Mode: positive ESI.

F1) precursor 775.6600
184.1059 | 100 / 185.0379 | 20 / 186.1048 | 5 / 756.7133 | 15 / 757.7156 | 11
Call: Ion formula probably C44H90N2O6P+. What was isolated is the M+2 isotope of that ion. Retention time: 22.7 min.

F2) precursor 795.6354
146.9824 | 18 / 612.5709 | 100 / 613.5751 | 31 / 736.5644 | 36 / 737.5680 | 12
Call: Ion C44H89N2NaO6P+, likely [M+Na]+ of C44H89N2O6P; structure open. Likely class: Sphingolipids. Retention time: 22.7 min.
Peaks: 736.5644 = C41H80NNaO6P+ (loss of C3H9N) | 146.9824 = C2H5NaO4P+

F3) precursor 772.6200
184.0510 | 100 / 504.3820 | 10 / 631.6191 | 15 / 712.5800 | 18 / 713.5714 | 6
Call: Ion formula probably C44H87NO7P+. Retention time: 22.7 min.

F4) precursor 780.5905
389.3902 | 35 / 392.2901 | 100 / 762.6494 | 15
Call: The ion is C45H83NO7P+. This scan alone may not settle the call. Retention time: 22.8 min.

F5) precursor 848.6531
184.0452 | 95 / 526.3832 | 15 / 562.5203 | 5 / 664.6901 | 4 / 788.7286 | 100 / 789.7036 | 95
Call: Ion formula probably C50H91NO7P+. This scan alone may not settle the call. Some main peaks are unassigned, so the spectrum may be mixed. Retention time: 22.8 min.

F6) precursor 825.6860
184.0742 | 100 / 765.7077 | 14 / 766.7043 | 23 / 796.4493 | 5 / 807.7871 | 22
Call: Ion formula probably C48H94N2O6P+. This scan alone may not settle the call. Retention time: 22.8 min.
Peaks: 184.0742 = C5H15NO4P+

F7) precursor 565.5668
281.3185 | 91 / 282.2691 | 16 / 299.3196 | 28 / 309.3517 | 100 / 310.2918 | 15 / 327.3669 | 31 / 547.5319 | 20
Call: The ion is C36H73N2O2+. This scan alone may not settle the call. Retention time: 22.9 min.

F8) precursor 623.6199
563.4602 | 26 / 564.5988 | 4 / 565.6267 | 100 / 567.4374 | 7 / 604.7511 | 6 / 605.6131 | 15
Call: Reads as inorganic or metal-containing ion. Retention time: 22.9 min.

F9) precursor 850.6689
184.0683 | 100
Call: The ion is C50H93NO7P+. Some main peaks are unassigned, so the spectrum may be mixed. Retention time: 22.9 min.

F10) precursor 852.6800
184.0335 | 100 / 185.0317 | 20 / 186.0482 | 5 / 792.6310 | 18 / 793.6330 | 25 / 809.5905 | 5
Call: Ion formula probably C50H95NO7P+. This scan alone may not settle the call. Retention time: 22.9 min.

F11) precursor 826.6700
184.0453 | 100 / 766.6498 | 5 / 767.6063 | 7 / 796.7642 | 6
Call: Ion formula probably C48H93NO7P+. This scan alone may not settle the call. Retention time: 23.1 min.

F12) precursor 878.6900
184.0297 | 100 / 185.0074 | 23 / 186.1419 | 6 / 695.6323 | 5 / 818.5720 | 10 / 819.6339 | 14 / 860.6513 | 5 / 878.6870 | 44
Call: Ion formula probably C52H95NO7P+. What was isolated is the M+2 isotope of that ion. Retention time: 23.1 min.

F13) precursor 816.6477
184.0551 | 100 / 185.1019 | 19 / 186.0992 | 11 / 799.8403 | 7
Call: Ion formula probably C46H91NO8P+. This scan alone may not settle the call. Some main peaks are unassigned, so the spectrum may be mixed. Retention time: 23.1 min.

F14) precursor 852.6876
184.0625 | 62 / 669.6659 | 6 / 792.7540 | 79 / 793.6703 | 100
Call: Ion formula probably C50H95NO7P+. This scan alone may not settle the call. Some main peaks are unassigned, so the spectrum may be mixed. Retention time: 23.3 min.

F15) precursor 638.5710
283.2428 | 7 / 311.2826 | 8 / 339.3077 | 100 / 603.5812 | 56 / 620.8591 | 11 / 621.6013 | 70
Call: Reads as inorganic or metal-containing ion. Retention time: 23.4 min.

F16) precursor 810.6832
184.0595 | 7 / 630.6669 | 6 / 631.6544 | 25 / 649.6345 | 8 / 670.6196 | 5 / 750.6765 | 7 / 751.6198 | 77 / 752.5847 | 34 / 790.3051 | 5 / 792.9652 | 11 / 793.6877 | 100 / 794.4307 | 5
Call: Ion formula probably C48H92NO8+. Some main peaks are unassigned, so the spectrum may be mixed. Retention time: 23.5 min.

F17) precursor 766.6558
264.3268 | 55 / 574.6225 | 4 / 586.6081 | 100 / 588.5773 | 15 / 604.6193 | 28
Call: Ion C46H88NO7+, likely [M+H-H2O]+ of C46H89NO8; structure open. This scan alone may not settle the call. Retention time: 23.5 min.

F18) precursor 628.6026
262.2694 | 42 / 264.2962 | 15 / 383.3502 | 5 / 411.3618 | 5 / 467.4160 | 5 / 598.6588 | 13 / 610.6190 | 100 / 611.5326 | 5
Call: The ion is C42H78NO2+. This scan alone may not settle the call. Some main peaks are unassigned, so the spectrum may be mixed. Retention time: 23.7 min.

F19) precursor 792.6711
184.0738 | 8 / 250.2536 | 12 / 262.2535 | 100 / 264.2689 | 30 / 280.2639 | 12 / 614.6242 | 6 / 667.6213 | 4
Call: Tentatively the lipid HexCer 42:2;O2 (C48H91NO8, [M+H-H2O]+). Retention time: 23.7 min.
Peaks: 667.6213 = C42H83O5+ | 614.6242 = C42H80NO+ | 280.2639 = C18H34NO+ | 264.2689 = C18H34N+ | 262.2535 = C18H32N+ | 250.2536 = C17H32N+

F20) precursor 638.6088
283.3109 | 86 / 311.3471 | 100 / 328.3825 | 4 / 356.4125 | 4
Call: Ion formula probably C40H80NO4+. This scan alone may not settle the call. Some main peaks are unassigned, so the spectrum may be mixed. Retention time: 23.7 min.

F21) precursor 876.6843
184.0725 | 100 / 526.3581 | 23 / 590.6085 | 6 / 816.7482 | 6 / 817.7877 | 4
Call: Ion formula probably C50H96NNaO7P+. Another ion of the same compound would help confirm this. Retention time: 23.8 min.

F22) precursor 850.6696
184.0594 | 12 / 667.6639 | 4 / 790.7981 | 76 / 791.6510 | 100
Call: The ion is C50H93NO7P+. This scan alone may not settle the call. Retention time: 23.9 min.

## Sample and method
Source: Homo sapiens
MS platform: LTQ Velos ETD
Material: blood plasma
Method: LC-MS/MS lipidomics, positive mode
Project: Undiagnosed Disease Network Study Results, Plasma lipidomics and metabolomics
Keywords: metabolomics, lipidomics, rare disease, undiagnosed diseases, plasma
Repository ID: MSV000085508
